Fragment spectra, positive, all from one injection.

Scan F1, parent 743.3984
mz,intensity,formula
741.436,5,
484.370,46,
483.368,100,C28H51O6+
403.279,5,
313.274,14,C19H37O3+
239.237,8,C16H31O+
227.129,16,C12H19O4+
171.101,20,C9H15O3+
135.080,6,C9H11O+
126.097,5,
125.096,25,C8H13O+
109.102,7,C8H13+
107.085,9,C8H11+
97.100,8,C7H13+
A weak lead: PI 25:1;O2, C34H63O15P, [M+H]+. Confidence 0.64. Retention time: 361 s.

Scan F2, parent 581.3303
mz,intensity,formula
581.330,24,C29H50NaO10+ precursor
579.314,8,
437.214,4,C21H34NaO8+ loss of C8H16O2
394.234,2,
393.226,7,
371.245,3,
303.145,3,
302.144,15,
301.141,100,
245.081,2,
227.129,2,
211.093,3,
125.098,4,
Best ion formula, uncertain: C29H50NaO10+. Retention time: 362 s.

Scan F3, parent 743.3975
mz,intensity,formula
741.414,10,
739.457,10,
561.385,9,
484.371,27,
483.367,100,C28H51O6+
465.304,12,C23H45O9+
429.250,12,C22H37O8+
313.276,13,
265.149,10,
239.237,11,C16H31O+
227.127,20,C12H19O4+
171.104,33,
153.091,14,C9H13O2+
125.097,13,
Probably PI 25:1;O2, C34H63O15P, as [M+H]+. This scan alone may not settle the call. Confidence 0.70. Retention time: 363 s.

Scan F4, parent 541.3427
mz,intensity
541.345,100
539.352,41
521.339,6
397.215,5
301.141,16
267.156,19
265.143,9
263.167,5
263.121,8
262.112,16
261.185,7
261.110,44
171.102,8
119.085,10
Neutral losses: HF to 521.339. By mass alone: 171.102 C9H15O3+, 119.085 C9H11+. Retention time: 363 s.

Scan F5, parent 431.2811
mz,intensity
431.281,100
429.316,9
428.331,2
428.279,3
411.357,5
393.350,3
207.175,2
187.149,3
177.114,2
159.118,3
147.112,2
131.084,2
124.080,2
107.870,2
By mass alone: 159.118 C12H15+, 147.112 C6H15N2O2+. Retention time: 374 s.

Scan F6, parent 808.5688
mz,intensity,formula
805.469,7,
790.560,5,C42H81NO10P+ loss of H2O
633.426,5,
448.271,6,
447.266,5,
355.273,8,
355.199,6,
291.190,5,
185.076,10,
184.073,100,C5H15NO4P+
173.088,5,
151.111,6,C10H15O+
125.002,8,
109.099,5,
C42H83NO11P+; most likely C42H82NO11P as [M+H]+. No structure assigned. Likely class: Glycerophospholipids. Confidence 0.89. Retention time: 388 s.
Possible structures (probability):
CCCCCCCCCCCCCCCC(=O)OCC(COP(=O)([O-])OCC[N+](C)(C)C)OC(=O)CCCCCCCC1OOC(CCCCCCCC)O1 as [M+H]+, p=0.44
CCCCCCCCCCCCCCCC(=O)OCC(COP(=O)(O)OCC[N+](C)(C)C)OC(=O)CCCCCCCC1OOOC1CCCCCCCC as [M]+, p=0.05
not listed, p=0.51

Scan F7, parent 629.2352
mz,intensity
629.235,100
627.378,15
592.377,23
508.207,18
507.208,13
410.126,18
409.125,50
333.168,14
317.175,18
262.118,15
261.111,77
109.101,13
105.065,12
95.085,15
By mass alone: 109.101 C8H13+, 105.065 C3H9N2O2+, 95.085 C7H11+. Retention time: 391 s.

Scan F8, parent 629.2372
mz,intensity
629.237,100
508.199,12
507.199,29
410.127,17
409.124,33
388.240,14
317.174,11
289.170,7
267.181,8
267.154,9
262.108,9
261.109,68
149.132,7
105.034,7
By mass alone: 149.132 C11H17+. Retention time: 393 s.

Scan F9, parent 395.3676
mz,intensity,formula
395.370,30,C29H47+ precursor
173.132,22,C13H17+
171.118,29,
159.117,41,C12H15+
157.101,27,C12H13+
145.102,100,C11H13+
133.105,32,
131.085,33,C10H11+
130.077,25,C10H10+•
119.084,40,
117.070,42,C9H9+
107.086,23,C8H11+
105.072,31,
91.056,22,
C29H47+; most likely C29H50O2 as [M+H-2H2O]+. No structure assigned. Likely class: Steroids and steroid derivatives. This scan alone may not settle the call. Confidence 0.81. Retention time: 404 s.

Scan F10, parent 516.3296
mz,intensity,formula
516.329,100,C28H47NNaO6+ precursor
456.311,45,
404.205,30,C20H31NNaO6+ loss of C8H16
344.179,27,
266.139,21,C14H20NO4+
261.109,14,C13H18NaO4+
249.132,17,
248.127,44,
202.122,33,C13H16NO+
187.106,13,
175.111,21,C12H15O+
174.127,13,C12H16N+
135.083,12,
105.073,12,
C28H47NNaO6+; most likely C28H47NO6 as [M+Na]+. No structure assigned. This scan alone may not settle the call. Confidence 0.85. Retention time: 430 s.

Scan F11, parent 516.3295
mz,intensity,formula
516.332,100,C28H47NNaO6+ precursor
457.314,17,C26H44NNaO4+•
456.306,18,C26H43NNaO4+ loss of C2H4O2
404.203,16,C20H31NNaO6+ loss of C8H16
400.241,10,
344.181,12,
257.246,10,C16H33O2+
248.129,35,C14H18NO3+
230.117,16,
221.115,10,C11H18NaO3+
203.126,9,
202.123,33,C13H16NO+
175.111,30,C12H15O+
174.126,23,C10H17NNa+
C28H47NNaO6+; most likely C28H47NO6 as [M+Na]+. No structure assigned. This scan alone may not settle the call. Confidence 0.85. Retention time: 430 s.

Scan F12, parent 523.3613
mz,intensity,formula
523.361,100,C28H52NaO7+ precursor
521.383,12,
521.345,20,
335.258,4,C21H35O3+ loss of C7H17NaO4
314.283,4,
313.275,20,C19H37O3+
267.121,7,C12H20NaO5+
257.255,4,
239.231,4,
212.099,3,
211.093,23,C9H16NaO4+
209.079,7,C9H14NaO4+
171.102,3,C9H15O3+
133.928,3,
Best ion formula, uncertain: C28H52NaO7+. Retention time: 436 s.

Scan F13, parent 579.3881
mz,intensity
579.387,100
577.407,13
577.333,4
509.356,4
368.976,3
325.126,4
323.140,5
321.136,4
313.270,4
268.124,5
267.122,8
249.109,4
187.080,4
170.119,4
No confident match or formula. Retention time: 436 s.

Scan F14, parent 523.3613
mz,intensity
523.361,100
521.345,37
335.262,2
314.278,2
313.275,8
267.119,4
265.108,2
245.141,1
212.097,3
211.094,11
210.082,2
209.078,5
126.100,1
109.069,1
The ion is C28H52NaO7+. Retention time: 437 s.

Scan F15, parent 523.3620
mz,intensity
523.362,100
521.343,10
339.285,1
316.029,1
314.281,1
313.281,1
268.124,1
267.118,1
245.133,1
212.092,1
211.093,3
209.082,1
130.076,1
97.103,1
The ion is C28H52NaO7+. This scan alone may not settle the call. Retention time: 438 s.

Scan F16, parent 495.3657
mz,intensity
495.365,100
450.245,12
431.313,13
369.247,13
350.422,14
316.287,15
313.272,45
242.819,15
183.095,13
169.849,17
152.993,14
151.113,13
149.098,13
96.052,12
By mass alone: 151.113 C10H15O+. Retention time: 440 s.

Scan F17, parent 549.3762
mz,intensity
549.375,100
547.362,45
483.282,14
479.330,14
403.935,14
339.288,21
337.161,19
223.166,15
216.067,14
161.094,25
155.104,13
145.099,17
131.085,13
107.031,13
By mass alone: 131.085 C10H11+. Retention time: 440 s.

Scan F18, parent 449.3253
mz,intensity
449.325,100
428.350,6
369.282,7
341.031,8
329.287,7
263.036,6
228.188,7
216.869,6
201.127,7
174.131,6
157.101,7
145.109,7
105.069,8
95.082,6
Best ion formula, uncertain: C27H45O5+. Retention time: 443 s.

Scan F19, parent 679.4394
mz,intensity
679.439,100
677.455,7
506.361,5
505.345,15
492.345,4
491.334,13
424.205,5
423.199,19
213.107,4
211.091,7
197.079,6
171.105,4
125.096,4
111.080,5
By mass alone: 125.096 C8H13O+. Retention time: 452 s.

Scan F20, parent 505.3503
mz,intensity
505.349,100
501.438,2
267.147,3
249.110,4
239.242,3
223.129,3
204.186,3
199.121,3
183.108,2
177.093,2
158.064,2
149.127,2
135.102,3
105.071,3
Best ion formula, uncertain: C30H49O6+. This scan alone may not settle the call. Retention time: 453 s.

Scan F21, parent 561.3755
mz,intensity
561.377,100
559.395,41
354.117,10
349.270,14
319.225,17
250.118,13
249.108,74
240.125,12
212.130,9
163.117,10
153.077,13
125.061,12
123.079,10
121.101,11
By mass alone: 121.101 C9H13+. Retention time: 453 s.

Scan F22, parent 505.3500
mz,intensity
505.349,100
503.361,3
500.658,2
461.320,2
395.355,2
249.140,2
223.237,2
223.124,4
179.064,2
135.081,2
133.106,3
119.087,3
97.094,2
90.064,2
Best ion formula, uncertain: C30H49O6+. This scan alone may not settle the call. Retention time: 454 s.

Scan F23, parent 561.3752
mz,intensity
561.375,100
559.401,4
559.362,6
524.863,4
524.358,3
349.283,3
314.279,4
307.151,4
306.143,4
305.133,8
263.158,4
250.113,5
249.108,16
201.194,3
Best ion formula, uncertain: C31H54NaO7+. Retention time: 455 s.

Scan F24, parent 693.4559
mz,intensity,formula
693.456,100,C37H66NaO10+ precursor
691.467,3,
507.354,3,
506.354,8,
505.351,21,
484.378,2,
483.367,4,
438.220,4,C21H35NaO8+•
437.213,13,C21H34NaO8+
415.228,2,C19H36NaO8+
227.128,5,C12H19O4+
211.093,10,C9H16NaO4+
171.101,4,C9H15O3+
125.096,5,C8H13O+
Best ion formula, uncertain: C37H66NaO10+. Retention time: 459 s.

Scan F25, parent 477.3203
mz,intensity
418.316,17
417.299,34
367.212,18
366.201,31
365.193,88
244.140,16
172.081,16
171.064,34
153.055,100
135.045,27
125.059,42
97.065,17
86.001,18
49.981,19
Best ion formula, uncertain: C28H45O6+. Retention time: 465 s.

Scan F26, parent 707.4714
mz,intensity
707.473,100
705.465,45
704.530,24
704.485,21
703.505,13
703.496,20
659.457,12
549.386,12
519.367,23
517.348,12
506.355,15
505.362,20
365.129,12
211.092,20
Unassigned. Retention time: 468 s.

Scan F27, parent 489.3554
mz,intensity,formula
487.408,2,
379.252,4,
263.804,3,
235.125,8,
234.168,3,
234.120,10,
233.116,100,C14H17O3+
182.893,3,
145.106,2,
114.068,3,
111.120,3,
105.067,2,
91.054,2,
61.076,2,
Best ion formula, uncertain: C30H49O5+. This scan alone may not settle the call. Confidence 0.81. Retention time: 469 s.

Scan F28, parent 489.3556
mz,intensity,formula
489.351,20,
487.330,3,
381.301,3,
234.165,4,
234.121,17,
233.116,100,C14H17O3+
157.116,4,
151.083,3,
149.091,3,
147.116,3,
145.082,3,
113.920,4,
97.065,3,
79.067,3,
Best ion formula, uncertain: C30H49O5+. This scan alone may not settle the call. Confidence 0.81. Retention time: 470 s.

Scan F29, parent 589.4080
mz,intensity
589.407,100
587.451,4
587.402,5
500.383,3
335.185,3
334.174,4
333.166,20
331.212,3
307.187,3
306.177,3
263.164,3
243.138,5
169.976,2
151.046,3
Best ion formula, uncertain: C35H57O7+. This scan alone may not settle the call. Retention time: 475 s.

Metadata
Study organism: Homo sapiens
MS platform: maXis
Preparation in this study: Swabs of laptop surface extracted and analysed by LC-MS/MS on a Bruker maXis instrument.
Study design: Swab samples were collected from a laptop surface and analysed by LC-MS/MS to profile surface chemistry.
This injection: material: laptop surface swab; setting: laptop surface
Study: laptop v3
